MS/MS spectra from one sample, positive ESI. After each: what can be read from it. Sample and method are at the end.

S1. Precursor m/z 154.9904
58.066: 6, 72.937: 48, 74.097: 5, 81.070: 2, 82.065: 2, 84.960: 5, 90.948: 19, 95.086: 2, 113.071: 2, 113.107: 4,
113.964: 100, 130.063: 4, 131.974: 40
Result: Reads as inorganic or metal-containing ion. Estimated probability 0.80. Retention time: 3.9 min.

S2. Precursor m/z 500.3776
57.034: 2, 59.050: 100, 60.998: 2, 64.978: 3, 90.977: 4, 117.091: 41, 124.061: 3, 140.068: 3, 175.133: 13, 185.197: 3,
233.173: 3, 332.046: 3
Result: [M+NH4]+ of C24H50O9, probably PPG (8), CC(O)COC(C)COC(C)COC(C)COC(C)COC(C)COC(C)COC(C)CO. Likely class: Organooxygen compounds. Estimated probability 0.72. Retention time: 3.9 min.
Candidates for C24H50O9 [M+NH4]+, with the chance of each: 0.72 PPG (8), CC(O)COC(C)COC(C)COC(C)COC(C)COC(C)COC(C)COC(C)CO; 0.06 CC(O)COC(C)COC(C)COC(C)COCC(C)OCC(C)OCC(C)OCC(C)O; 0.22 something else
Peaks: m/z 175.133 C9H19O3+; m/z 117.091 C6H13O2+; m/z 59.050 C3H7O+

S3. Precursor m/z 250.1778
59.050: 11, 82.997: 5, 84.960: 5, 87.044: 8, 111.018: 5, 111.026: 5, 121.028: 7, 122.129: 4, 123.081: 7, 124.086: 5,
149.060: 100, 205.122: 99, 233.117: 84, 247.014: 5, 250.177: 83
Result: Tentative composition C13H25NNaO2+. Another ion of the same compound would help confirm this. Some main peaks are unassigned, so the spectrum may be mixed. Retention time: 3.9 min.

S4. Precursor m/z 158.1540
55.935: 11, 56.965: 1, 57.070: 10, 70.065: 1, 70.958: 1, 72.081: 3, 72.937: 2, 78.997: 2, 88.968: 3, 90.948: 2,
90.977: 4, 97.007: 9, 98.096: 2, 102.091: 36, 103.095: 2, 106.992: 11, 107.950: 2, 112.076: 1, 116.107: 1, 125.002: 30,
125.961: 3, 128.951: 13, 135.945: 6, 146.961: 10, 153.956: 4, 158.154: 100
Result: C9H20NO+; most likely C9H19NO as [M+H]+. No structure assigned. Retention time: 4.0 min.

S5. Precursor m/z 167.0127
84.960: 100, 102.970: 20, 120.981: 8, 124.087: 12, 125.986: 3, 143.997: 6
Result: Probably not a sample metabolite as such: calcium adduct ion, CaC5H7N2O2+. Estimated probability 0.89. Retention time: 4.0 min.

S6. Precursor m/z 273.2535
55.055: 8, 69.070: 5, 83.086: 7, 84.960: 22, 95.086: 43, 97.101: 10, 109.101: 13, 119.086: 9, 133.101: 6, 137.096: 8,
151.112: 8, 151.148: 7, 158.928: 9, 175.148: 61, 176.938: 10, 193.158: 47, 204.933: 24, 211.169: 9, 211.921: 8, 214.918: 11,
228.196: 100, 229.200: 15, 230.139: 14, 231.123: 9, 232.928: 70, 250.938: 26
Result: Mass differences fit C2H7N to 228.196. No formula scored well. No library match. Retention time: 4.0 min.

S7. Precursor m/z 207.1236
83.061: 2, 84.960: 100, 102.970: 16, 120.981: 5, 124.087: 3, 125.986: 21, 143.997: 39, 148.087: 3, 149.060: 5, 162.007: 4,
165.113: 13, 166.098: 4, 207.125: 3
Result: Tentative composition C10H15N4O+. The call may need more than this one scan. Some main peaks are unassigned, so the spectrum may be mixed. Retention time: 4.0 min.

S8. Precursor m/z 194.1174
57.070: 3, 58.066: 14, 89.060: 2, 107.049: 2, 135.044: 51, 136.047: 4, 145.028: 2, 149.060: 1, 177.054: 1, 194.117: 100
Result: [M]+ of C11H16NO2; best candidate, uncertain: (4-carboxyphenyl)methyl-trimethylazanium, C[N+](C)(C)Cc1ccc(C(=O)O)cc1. Estimated probability 0.56. Retention time: 4.1 min.
Candidates for C11H16NO2 [M]+, with the chance of each: 0.56 (4-carboxyphenyl)methyl-trimethylazanium, C[N+](C)(C)Cc1ccc(C(=O)O)cc1; 0.06 (3-carboxyphenyl)methyl-trimethylazanium, C[N+](C)(C)Cc1cccc(C(=O)O)c1; 0.38 something else
Peaks: m/z 194.117 C11H16NO2+ (precursor); m/z 135.044 C8H7O2+ loss of C3H9N; m/z 107.049 C7H7O+ loss of C4H9NO; m/z 58.066 C3H8N+ loss of C8H8O2; m/z 57.070 C4H9+ loss of C7H7NO2

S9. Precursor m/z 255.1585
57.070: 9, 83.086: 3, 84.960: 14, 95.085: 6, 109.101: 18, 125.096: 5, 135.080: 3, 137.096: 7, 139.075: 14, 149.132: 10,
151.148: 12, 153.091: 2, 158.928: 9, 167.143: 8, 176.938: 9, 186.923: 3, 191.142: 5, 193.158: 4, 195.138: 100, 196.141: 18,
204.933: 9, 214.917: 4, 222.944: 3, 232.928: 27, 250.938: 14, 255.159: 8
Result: C14H23O4+; most likely C14H22O4 as [M+H]+. No structure assigned. Estimated probability 0.89. Retention time: 4.1 min.
Peaks: m/z 255.159 C14H23O4+ (precursor); m/z 195.138 C12H19O2+ loss of C2H4O2; m/z 191.142 C13H19O+ loss of CH2O2 + H2O; m/z 167.143 C11H19O+ loss of C3H4O3; m/z 151.148 C11H19+ loss of C3H4O4; m/z 149.132 C11H17+ loss of C3H6O4; m/z 139.075 C8H11O2+ loss of C6H12O2; m/z 137.096 C9H13O+ loss of C5H10O3; m/z 125.096 C8H13O+ loss of C6H10O3; m/z 109.101 C8H13+ loss of C6H10O4; m/z 95.085 C7H11+ loss of C7H12O4; m/z 57.070 C4H9+ loss of C10H14O4

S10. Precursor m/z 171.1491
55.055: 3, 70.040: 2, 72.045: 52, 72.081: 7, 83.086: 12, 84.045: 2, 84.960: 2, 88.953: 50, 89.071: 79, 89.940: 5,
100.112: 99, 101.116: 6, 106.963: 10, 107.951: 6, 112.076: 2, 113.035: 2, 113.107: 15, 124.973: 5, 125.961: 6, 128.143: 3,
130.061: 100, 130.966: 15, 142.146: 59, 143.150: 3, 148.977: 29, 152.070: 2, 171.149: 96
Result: C9H19N2O+; most likely C9H18N2O as [M+H]+. No structure assigned. Estimated probability 0.80. Retention time: 4.2 min.
Candidates for C9H18N2O [M+H]+, with the chance of each: 0.25 2-amino-N-cyclohexylpropanamide, CC(N)C(=O)NC1CCCCC1; 0.12 1-Cyclohexyl-3-ethylurea, CCNC(=O)NC1CCCCC1; 0.63 something else
Peaks: m/z 171.149 C9H19N2O+ (precursor); m/z 113.107 C6H13N2+ loss of C3H6O; m/z 100.112 C6H14N+ loss of C3H5NO; m/z 89.071 C3H9N2O+ loss of C6H10; m/z 83.086 C6H11+ loss of C3H8N2O; m/z 72.081 C4H10N+ loss of C5H9NO; m/z 72.045 C3H6NO+ loss of C6H13N

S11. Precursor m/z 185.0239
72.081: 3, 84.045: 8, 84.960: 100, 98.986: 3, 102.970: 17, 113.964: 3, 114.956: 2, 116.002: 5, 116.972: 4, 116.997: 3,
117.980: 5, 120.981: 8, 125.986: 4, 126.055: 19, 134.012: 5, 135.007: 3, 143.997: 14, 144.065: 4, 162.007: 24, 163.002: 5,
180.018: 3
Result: Probably not a sample metabolite as such: calcium adduct ion, CaC5H9N2O3+. Estimated probability 0.68. Retention time: 4.3 min.

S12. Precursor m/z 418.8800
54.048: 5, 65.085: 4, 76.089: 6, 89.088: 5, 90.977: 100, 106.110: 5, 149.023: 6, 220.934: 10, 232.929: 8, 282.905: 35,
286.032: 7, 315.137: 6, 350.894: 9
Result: Reads as inorganic or metal-containing ion. Estimated probability 0.80. Retention time: 4.3 min.

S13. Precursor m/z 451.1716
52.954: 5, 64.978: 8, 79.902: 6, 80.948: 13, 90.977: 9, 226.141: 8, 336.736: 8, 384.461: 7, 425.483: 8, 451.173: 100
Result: Tentative composition C24H28NaO7+. Another ion of the same compound would help confirm this. Retention time: 4.3 min.

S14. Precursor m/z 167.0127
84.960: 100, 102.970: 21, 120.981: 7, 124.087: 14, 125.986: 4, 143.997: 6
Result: Probably not a sample metabolite as such: calcium adduct ion, CaC5H7N2O2+. Estimated probability 0.89. Retention time: 4.3 min.

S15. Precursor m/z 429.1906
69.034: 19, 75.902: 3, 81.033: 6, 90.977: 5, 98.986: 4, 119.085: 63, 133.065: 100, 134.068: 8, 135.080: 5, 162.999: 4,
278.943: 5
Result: Tentative composition C24H29O7+. Estimated probability 0.88. Retention time: 4.3 min.
Peaks: m/z 135.080 C9H11O+; m/z 133.065 C9H9O+; m/z 119.085 C9H11+; m/z 81.033 C5H5O+; m/z 69.034 C4H5O+

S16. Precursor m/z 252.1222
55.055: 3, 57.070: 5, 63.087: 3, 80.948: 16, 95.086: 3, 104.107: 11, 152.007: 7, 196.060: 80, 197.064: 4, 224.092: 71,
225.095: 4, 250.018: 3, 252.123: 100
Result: [M+H]+ of C13H17NO4, probably CCOC(=O)c1cc(C(=O)OCC)c(C)nc1C. Estimated probability 0.74. Retention time: 4.4 min.
Candidates for C13H17NO4 [M+H]+, with the chance of each: 0.74 CCOC(=O)c1cc(C(=O)OCC)c(C)nc1C; 0.26 something else
Peaks: m/z 252.123 C13H18NO4+ (precursor); m/z 224.092 C11H14NO4+ loss of C2H4; m/z 196.060 C9H10NO4+ loss of C4H8; m/z 104.107 C5H14NO+ loss of C8H4O3; m/z 57.070 C4H9+ loss of C9H9NO4

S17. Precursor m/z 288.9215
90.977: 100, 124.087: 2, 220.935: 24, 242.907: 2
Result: Reads as inorganic or metal-containing ion. A better scan would help confirm this. Estimated probability 0.78. Retention time: 4.5 min.

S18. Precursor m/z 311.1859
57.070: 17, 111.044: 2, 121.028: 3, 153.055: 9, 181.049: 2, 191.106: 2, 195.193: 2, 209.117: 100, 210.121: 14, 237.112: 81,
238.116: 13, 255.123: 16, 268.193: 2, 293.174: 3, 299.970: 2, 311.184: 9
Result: C17H27O5+; most likely C17H26O5 as [M+H]+. No structure assigned. Estimated probability 0.81. Retention time: 4.5 min.
Peaks: m/z 311.184 C17H27O5+ (precursor); m/z 255.123 C13H19O5+ loss of C4H8; m/z 237.112 C13H17O4+ loss of C4H10O; m/z 209.117 C12H17O3+ loss of C5H10O2; m/z 153.055 C8H9O3+ loss of C9H18O2; m/z 57.070 C4H9+

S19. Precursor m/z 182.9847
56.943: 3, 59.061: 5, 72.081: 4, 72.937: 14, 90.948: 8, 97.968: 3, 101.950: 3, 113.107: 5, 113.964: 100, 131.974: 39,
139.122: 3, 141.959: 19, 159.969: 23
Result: Reads as inorganic or metal-containing ion. Estimated probability 0.80. Retention time: 4.5 min.

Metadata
Sample origin: Mus musculus
Mass spectrometer: Q Exactive
Preparation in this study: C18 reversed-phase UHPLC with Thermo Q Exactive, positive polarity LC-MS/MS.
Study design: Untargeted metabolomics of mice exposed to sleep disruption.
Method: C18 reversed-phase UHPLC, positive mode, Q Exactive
Strain: C57BL/6N
Treatment: sleep disruption (group not specified)
Project: ONR MouseStudy
Accession: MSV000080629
